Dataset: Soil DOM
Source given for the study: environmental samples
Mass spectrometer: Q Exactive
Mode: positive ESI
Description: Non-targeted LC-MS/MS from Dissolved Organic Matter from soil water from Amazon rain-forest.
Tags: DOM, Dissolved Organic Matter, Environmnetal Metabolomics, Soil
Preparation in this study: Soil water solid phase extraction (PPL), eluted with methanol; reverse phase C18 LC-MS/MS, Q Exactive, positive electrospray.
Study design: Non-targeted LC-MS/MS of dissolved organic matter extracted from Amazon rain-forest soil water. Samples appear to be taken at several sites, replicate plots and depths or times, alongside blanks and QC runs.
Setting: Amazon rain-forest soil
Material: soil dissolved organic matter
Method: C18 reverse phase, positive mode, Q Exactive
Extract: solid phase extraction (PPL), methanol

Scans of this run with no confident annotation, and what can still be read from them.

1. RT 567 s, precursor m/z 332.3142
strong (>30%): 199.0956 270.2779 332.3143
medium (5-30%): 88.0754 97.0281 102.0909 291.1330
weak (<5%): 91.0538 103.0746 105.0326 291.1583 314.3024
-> Best ion formula, uncertain: C19H42NO3+.

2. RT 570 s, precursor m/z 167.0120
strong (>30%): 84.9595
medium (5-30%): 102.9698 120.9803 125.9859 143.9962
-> Reads as inorganic or metal-containing ion.

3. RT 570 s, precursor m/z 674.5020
strong (>30%): 117.0904 [C6H13O2+] 175.1324 [C9H19O3+]
medium (5-30%): 115.0749 [C6H11O2+] 233.1739 [C12H25O4+]
weak (<5%): 128.9549 160.8303 240.0385 370.3915 493.3120
-> [M+NH4]+ of C33H68O12; best candidate, uncertain: PPG (11), CC(O)COC(C)COC(C)COC(C)COC(C)COC(C)COC(C)COC(C)COC(C)COC(C)COC(C)CO.
Structure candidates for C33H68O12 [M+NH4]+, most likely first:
PPG (11), CC(O)COC(C)COC(C)COC(C)COC(C)COC(C)COC(C)COC(C)COC(C)COC(C)COC(C)CO: 0.70
other: 0.30

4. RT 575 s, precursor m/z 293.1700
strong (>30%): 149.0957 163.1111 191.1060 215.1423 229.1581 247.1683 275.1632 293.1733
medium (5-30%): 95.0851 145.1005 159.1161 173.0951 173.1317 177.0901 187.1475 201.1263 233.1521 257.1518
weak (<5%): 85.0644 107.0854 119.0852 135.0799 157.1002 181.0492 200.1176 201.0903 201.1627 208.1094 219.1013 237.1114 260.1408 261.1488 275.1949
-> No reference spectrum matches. No formula scored well. Small ions: 95.0851 C7H11+.

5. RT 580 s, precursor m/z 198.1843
strong (>30%): 198.1843 [C12H24NO+ precursor]
medium (5-30%): 86.0597 [C4H8NO+] 91.0538 [C7H7+]
weak (<5%): 97.1007 [C7H13+]
-> Tentatively the lipid FA 11:1 amide of methylamine (C12H23NO, [M+H]+).

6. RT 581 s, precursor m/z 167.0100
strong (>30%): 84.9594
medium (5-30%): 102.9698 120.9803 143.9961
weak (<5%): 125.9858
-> Probably not a sample metabolite as such: calcium adduct ion, CaC3H8N2O2Na+.

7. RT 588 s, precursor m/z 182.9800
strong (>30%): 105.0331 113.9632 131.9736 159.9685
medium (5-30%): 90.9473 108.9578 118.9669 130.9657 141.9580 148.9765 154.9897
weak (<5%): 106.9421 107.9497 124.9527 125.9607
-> Reads as inorganic or metal-containing ion.

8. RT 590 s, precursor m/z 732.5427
strong (>30%): 117.0904 [C6H13O2+] 175.1323 [C9H19O3+]
medium (5-30%): 115.0748 [C6H11O2+] 233.1740 [C12H25O4+] 340.1873 349.8116 493.2147 554.5203 717.2829
weak (<5%): 188.1497
-> Likely PPG (12), CC(O)COC(C)COC(C)COC(C)COC(C)COC(C)COC(C)COC(C)COC(C)COC(C)COC(C)COC(C)CO (C36H74O13, [M+NH4]+). Class: Organooxygen compounds.
Structure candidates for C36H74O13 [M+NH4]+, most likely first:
PPG (12), CC(O)COC(C)COC(C)COC(C)COC(C)COC(C)COC(C)COC(C)COC(C)COC(C)COC(C)COC(C)CO: 0.87
other: 0.13
